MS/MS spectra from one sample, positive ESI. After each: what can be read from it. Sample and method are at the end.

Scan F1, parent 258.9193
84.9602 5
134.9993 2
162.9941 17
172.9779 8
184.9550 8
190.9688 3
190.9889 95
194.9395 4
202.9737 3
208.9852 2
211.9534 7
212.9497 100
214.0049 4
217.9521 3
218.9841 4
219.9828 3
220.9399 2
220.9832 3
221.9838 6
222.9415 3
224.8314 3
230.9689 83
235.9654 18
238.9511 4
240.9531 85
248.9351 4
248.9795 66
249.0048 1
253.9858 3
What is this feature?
Reads as inorganic or metal-containing ion. Eluted at 31 s.

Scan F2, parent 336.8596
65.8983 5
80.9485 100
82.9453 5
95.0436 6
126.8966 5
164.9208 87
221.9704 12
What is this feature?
Reads as inorganic or metal-containing ion. Eluted at 45 s.

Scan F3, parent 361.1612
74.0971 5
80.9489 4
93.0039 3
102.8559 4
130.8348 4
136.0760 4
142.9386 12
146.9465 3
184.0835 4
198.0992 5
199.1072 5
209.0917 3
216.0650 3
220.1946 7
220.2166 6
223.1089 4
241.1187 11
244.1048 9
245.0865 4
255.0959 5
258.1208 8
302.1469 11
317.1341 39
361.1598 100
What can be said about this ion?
Best ion formula, uncertain: C15H25N2O8+. This ion alone may not settle the call. Eluted at 51 s.

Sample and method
Acquired on: Q Exactive HF
Run type: blank
Method: LC-MS/MS positive mode, Q Exactive HF
Project: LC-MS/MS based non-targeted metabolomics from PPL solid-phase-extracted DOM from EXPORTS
